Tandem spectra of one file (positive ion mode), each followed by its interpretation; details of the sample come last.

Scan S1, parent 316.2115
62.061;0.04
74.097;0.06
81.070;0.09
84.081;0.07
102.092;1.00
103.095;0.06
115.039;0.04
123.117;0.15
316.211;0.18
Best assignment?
Likely formula C16H29NO5 ([M+H]+, ion C16H30NO5+). Likely class: Fatty Acyls. Confidence 0.88. RT 126 s.
Structure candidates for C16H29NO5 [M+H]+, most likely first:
COC(=O)CCC(=O)OCCN1C(C)(C)CC(O)CC1(C)C: 11%
CC1(C)CC(OC(=O)CCCC(=O)O)CC(C)(C)N1CCO (in silico): 3%
COC(=O)CCC(=O)OC1CC(C)(C)N(CCO)C(C)(C)C1 (in silico): 3%
something else: 83%
Fragment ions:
316.211 C16H30NO5+ precursor
123.117 C9H15+
115.039 C5H7O3+
102.092 C5H12NO+
84.081 C5H10N+
81.070 C6H9+
74.097 C4H12N+
62.061 C2H8NO+

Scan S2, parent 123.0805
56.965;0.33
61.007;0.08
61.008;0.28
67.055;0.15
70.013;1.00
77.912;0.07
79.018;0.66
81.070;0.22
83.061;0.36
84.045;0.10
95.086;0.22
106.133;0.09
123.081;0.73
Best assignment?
The ion is C8H11O+. This scan alone may not settle the call. RT 172 s.

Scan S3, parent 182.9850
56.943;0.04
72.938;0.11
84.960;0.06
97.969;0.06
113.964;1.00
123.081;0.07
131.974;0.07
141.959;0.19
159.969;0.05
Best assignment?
Likely inorganic or metal-containing ion. Confidence 0.80. RT 177 s.

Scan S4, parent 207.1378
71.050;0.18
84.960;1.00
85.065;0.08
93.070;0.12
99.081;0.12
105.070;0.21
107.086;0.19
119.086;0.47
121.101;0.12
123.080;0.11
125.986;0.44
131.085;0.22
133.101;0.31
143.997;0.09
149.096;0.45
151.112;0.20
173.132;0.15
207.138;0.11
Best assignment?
The ion is C13H19O2+. Confidence 1.00. RT 149 s.
Fragment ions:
207.138 C13H19O2+ precursor
151.112 C10H15O+
149.096 C10H13O+
133.101 C10H13+
131.085 C10H11+
123.080 C8H11O+
121.101 C9H13+
119.086 C9H11+
107.086 C8H11+
105.070 C8H9+
99.081 C6H11O+
93.070 C7H9+
85.065 C5H9O+
71.050 C4H7O+

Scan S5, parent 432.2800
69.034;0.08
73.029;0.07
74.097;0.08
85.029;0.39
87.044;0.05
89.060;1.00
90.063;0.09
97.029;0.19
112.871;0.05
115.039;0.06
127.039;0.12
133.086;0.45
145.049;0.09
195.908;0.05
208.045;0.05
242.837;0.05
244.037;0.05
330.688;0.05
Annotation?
[M+NH4]+ of C18H38O10; best candidate, uncertain: Nonaethylene glycol, OCCOCCOCCOCCOCCOCCOCCOCCOCCO. Confidence 0.63. RT 150 s.
Structure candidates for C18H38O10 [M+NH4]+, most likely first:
Nonaethylene glycol, OCCOCCOCCOCCOCCOCCOCCOCCOCCO: 63%
something else: 37%
Fragment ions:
208.045 C6H10NO7+
145.049 C6H9O4+
133.086 C6H13O3+
127.039 C6H7O3+
115.039 C5H7O3+
97.029 C5H5O2+
89.060 C4H9O2+
87.044 C4H7O2+
85.029 C4H5O2+
73.029 C3H5O2+
69.034 C4H5O+

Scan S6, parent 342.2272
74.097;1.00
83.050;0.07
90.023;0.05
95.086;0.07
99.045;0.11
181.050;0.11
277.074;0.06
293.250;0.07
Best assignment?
Best ion formula, uncertain: C18H32NO5+. This scan alone may not settle the call. Confidence 0.86. RT 182 s.
Fragment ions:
181.050 C9H9O4+
99.045 C5H7O2+
95.086 C7H11+
83.050 C5H7O+

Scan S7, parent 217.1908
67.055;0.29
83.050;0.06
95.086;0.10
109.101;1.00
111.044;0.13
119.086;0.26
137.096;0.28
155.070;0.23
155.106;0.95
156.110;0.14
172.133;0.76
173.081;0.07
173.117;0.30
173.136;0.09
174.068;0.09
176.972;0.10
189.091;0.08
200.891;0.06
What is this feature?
Best ion formula, uncertain: C11H25N2O2+. Another ion of the same compound would help confirm this. Confidence 0.85. RT 161 s.
Fragment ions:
172.133 C9H18NO2+
119.086 C9H11+
111.044 C6H7O2+
109.101 C8H13+
95.086 C7H11+
83.050 C5H7O+
67.055 C5H7+

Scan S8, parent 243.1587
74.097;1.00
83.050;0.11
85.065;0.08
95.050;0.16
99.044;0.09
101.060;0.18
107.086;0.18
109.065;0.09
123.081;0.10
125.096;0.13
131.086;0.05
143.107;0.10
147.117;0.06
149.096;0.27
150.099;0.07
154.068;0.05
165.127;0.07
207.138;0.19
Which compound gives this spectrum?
Likely formula C13H22O4 ([M+H]+, ion C13H23O4+). Confidence 0.83. RT 147 s.
Fragment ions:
207.138 C13H19O2+
165.127 C11H17O+
149.096 C10H13O+
147.117 C11H15+
143.107 C8H15O2+
131.086 C10H11+
125.096 C8H13O+
123.081 C8H11O+
109.065 C7H9O+
107.086 C8H11+
101.060 C5H9O2+
99.044 C5H7O2+
95.050 C6H7O+
85.065 C5H9O+
83.050 C5H7O+

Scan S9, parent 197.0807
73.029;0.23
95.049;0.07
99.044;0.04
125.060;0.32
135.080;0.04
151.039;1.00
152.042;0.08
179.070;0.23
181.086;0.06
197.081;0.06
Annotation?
[M+H]+ of C10H12O4; best candidate, uncertain: beta-Hydroxypropiovanillone, COc1cc(C(=O)CCO)ccc1O. Likely class: Organooxygen compounds. Confidence 0.55. RT 132 s.
Structure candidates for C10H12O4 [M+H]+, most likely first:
beta-Hydroxypropiovanillone, COc1cc(C(=O)CCO)ccc1O: 55%
3-hydroxy-1-(3-hydroxy-4-methoxyphenyl)propan-1-one, COc1ccc(C(=O)CCO)cc1O: 3%
something else: 42%
Fragment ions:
197.081 C10H13O4+ precursor
179.070 C10H11O3+
151.039 C8H7O3+
135.080 C9H11O+
125.060 C7H9O2+
99.044 C5H7O2+
95.049 C6H7O+
73.029 C3H5O2+

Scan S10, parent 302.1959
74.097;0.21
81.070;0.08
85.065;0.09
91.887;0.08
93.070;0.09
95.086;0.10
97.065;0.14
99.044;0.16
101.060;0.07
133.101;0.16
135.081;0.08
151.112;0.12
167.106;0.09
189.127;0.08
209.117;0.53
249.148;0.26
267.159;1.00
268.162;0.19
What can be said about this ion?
The ion is C15H28NO5+. Confidence 1.00. RT 178 s.
Fragment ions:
249.148 C15H21O3+
209.117 C12H17O3+
167.106 C10H15O2+
151.112 C10H15O+
135.081 C9H11O+
133.101 C10H13+
101.060 C5H9O2+
99.044 C5H7O2+
97.065 C6H9O+
95.086 C7H11+
93.070 C7H9+
85.065 C5H9O+
81.070 C6H9+

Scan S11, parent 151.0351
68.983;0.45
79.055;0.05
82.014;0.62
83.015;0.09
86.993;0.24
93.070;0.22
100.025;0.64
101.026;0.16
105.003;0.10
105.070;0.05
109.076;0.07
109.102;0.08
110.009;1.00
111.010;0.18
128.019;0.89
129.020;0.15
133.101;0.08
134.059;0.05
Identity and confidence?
Likely magnesium adduct ion: MgC5H7N2O2+. Confidence 0.79. RT 153 s.

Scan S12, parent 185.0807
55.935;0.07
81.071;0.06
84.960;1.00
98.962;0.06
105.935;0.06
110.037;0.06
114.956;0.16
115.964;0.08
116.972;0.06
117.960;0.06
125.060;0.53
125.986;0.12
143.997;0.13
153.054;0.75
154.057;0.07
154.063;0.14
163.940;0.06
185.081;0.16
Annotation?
Likely formula C9H12O4 ([M+H]+, ion C9H13O4+). RT 126 s.

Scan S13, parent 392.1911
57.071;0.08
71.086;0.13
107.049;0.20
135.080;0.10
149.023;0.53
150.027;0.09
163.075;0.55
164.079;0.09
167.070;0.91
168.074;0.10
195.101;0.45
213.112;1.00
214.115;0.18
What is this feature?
Tentatively Dihydrosyringin, COc1cc(CCCO)cc(OC)c1OC1OC(CO)C(O)C(O)C1O or a related isomer (C17H26O9, [M+NH4]+). Likely class: Organooxygen compounds. Confidence 0.61. RT 131 s.
Structure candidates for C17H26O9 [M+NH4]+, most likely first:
Dihydrosyringin, COc1cc(CCCO)cc(OC)c1OC1OC(CO)C(O)C(O)C1O: 61%
something else: 39%
Fragment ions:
213.112 C11H17O4+
195.101 C11H15O3+
167.070 C9H11O3+
163.075 C10H11O2+
149.023 C8H5O3+
135.080 C9H11O+
107.049 C7H7O+
71.086 C5H11+
57.071 C4H9+

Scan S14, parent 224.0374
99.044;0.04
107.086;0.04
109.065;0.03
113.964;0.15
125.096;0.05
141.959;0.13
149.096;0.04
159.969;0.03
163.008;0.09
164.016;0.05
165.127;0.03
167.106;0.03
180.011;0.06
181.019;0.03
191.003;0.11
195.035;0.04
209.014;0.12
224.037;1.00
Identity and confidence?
Likely formula C10H9NO3S ([M+H]+, ion C10H10NO3S+). Confidence 0.83. RT 163 s.
Fragment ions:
224.037 C10H10NO3S+ precursor
209.014 C9H7NO3S+•
195.035 C9H9NO2S+•
191.003 C9H5NO2S+•
181.019 C8H7NO2S+•
180.011 C8H6NO2S+
164.016 C8H6NOS+
163.008 C8H5NOS+•
113.964 C3NO2S+
109.065 C7H9O+
99.044 C5H7O2+

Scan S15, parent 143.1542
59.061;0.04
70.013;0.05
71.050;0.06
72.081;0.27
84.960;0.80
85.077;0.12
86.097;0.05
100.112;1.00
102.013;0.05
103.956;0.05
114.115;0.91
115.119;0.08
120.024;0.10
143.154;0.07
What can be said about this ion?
Likely formula C8H18N2 ([M+H]+, ion C8H19N2+). Confidence 0.73. RT 185 s.
Fragment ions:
143.154 C8H19N2+ precursor
100.112 C6H14N+
86.097 C5H12N+
85.077 C4H9N2+
72.081 C4H10N+
59.061 C2H7N2+

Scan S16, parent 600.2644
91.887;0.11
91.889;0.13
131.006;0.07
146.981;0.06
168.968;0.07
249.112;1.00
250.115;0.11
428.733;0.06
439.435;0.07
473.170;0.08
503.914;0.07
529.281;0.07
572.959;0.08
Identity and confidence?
Tentatively Lyoniresinol 9'-glucoside, COc1cc(C2c3c(cc(OC)c(O)c3OC)CC(CO)C2COC2OC(CO)C(O)C(O)C2O)cc(OC)c1O or a related isomer (C28H38O13, [M+NH4]+). Likely class: Lignan glycosides. Confidence 0.57. RT 161 s.
Structure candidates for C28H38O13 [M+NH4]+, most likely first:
Lyoniresinol 9'-glucoside, COc1cc(C2c3c(cc(OC)c(O)c3OC)CC(CO)C2COC2OC(CO)C(O)C(O)C2O)cc(OC)c1O: 33%
something else: 67%
Fragment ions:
249.112 C14H17O4+

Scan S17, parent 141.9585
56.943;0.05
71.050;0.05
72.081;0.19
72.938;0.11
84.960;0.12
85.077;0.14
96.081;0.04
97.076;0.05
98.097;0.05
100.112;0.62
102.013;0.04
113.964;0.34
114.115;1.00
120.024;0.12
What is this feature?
Likely iron adduct ion: FeC3H4NO2+. This scan alone may not settle the call. Confidence 0.95. RT 179 s.

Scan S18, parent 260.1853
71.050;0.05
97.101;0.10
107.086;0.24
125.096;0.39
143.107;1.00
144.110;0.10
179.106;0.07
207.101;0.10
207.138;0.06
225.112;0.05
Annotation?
Likely formula C13H22O4 ([M+NH4]+, ion C13H26NO4+). Confidence 0.90. RT 167 s.
Fragment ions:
207.138 C13H19O2+
179.106 C11H15O2+
143.107 C8H15O2+
125.096 C8H13O+
107.086 C8H11+
97.101 C7H13+
71.050 C4H7O+

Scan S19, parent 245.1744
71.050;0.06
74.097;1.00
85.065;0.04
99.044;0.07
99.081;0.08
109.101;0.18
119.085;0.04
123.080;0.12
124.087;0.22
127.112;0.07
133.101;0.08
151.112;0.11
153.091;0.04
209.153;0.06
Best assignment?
Best ion formula, uncertain: C13H25O4+. Much of the strong signal is not assigned to this ion. RT 162 s.

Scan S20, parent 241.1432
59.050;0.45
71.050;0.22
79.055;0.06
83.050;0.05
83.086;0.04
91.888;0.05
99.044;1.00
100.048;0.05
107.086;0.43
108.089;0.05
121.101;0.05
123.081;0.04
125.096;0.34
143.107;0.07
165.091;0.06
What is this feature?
Likely formula C13H20O4 ([M+H]+, ion C13H21O4+). Confidence 0.85. RT 163 s.
Structure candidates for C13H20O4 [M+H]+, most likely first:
6,6-dimethylundecane-2,5,7,10-tetrone, CC(=O)CCC(=O)C(C)(C)C(=O)CCC(C)=O (in silico): 13%
tridecane-2,5,9,12-tetrone, CC(=O)CCC(=O)CCCC(=O)CCC(C)=O: 8%
CC12CCC3(OO1)C(C)(C)CCC(=O)C3(C)O2: 3%
something else: 76%
Fragment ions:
165.091 C10H13O2+
143.107 C8H15O2+
125.096 C8H13O+
123.081 C8H11O+
121.101 C9H13+
107.086 C8H11+
99.044 C5H7O2+
83.086 C6H11+
83.050 C5H7O+
79.055 C6H7+
71.050 C4H7O+
59.050 C3H7O+

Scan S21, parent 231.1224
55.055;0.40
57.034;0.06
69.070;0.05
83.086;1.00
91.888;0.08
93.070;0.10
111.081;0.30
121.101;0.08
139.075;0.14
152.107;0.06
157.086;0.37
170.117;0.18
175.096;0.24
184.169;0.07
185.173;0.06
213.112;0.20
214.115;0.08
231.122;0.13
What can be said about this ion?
Likely formula C11H18O5 ([M+H]+, ion C11H19O5+). Confidence 0.84. RT 156 s.
Structure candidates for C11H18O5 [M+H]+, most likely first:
8-(oxiran-2-ylmethoxy)-8-oxooctanoic acid, O=C(O)CCCCCCC(=O)OCC1CO1: 19%
something else: 81%
Fragment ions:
231.122 C11H19O5+ precursor
213.112 C11H17O4+
175.096 C8H15O4+
157.086 C8H13O3+
139.075 C8H11O2+
121.101 C9H13+
111.081 C7H11O+
93.070 C7H9+
83.086 C6H11+
69.070 C5H9+
57.034 C3H5O+
55.055 C4H7+

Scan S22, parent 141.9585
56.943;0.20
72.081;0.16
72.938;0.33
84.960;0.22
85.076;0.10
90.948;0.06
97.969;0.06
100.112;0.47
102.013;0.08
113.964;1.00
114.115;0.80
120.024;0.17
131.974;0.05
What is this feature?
Likely inorganic or metal-containing ion. Confidence 0.80. RT 137 s.

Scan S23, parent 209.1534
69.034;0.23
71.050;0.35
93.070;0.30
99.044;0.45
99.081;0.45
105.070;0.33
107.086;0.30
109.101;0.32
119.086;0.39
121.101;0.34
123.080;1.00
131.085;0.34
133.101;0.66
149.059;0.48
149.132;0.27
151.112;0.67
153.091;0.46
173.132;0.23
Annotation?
Likely formula C13H20O2 ([M+H]+, ion C13H21O2+). Confidence 0.78. RT 161 s.
Structure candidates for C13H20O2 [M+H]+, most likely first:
CC(=O)C=CC12OC1(C)CCCC2(C)C: 22%
3,5,5-trimethyl-4-(3-oxobutyl)cyclohex-2-en-1-one, CC(=O)CCC1C(C)=CC(=O)CC1(C)C: 9%
something else: 69%
Fragment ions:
173.132 C13H17+
153.091 C9H13O2+
151.112 C10H15O+
149.132 C11H17+
133.101 C10H13+
131.085 C10H11+
123.080 C8H11O+
121.101 C9H13+
119.086 C9H11+
109.101 C8H13+
107.086 C8H11+
105.070 C8H9+
99.081 C6H11O+
99.044 C5H7O2+
93.070 C7H9+
71.050 C4H7O+
69.034 C4H5O+

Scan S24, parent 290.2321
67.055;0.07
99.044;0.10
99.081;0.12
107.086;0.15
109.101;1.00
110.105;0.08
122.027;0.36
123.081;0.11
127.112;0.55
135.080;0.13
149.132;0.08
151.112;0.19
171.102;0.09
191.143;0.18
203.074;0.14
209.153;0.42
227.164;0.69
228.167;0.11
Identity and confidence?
Likely formula C15H28O4 ([M+NH4]+, ion C15H32NO4+). Confidence 0.82. RT 169 s.
Fragment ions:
227.164 C13H23O3+
209.153 C13H21O2+
191.143 C13H19O+
151.112 C10H15O+
149.132 C11H17+
135.080 C9H11O+
127.112 C8H15O+
123.081 C8H11O+
109.101 C8H13+
107.086 C8H11+
99.081 C6H11O+
99.044 C5H7O2+
67.055 C5H7+

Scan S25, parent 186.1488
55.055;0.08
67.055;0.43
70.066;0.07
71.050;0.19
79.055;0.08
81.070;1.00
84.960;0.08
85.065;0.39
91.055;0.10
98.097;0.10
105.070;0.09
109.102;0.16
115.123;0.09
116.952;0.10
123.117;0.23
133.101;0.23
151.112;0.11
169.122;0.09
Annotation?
Likely formula C10H16O2 ([M+NH4]+, ion C10H20NO2+). Confidence 0.77. RT 180 s.
Fragment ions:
169.122 C10H17O2+
151.112 C10H15O+
133.101 C10H13+
123.117 C9H15+
109.102 C8H13+
105.070 C8H9+
91.055 C7H7+
85.065 C5H9O+
81.070 C6H9+
79.055 C6H7+
71.050 C4H7O+
67.055 C5H7+
55.055 C4H7+

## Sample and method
Sample origin: Homo sapiens
Instrument: Q Exactive
Study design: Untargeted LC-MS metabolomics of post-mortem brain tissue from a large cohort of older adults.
Material: brain tissue
Data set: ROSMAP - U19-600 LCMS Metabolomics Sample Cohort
Keywords: brain
MassIVE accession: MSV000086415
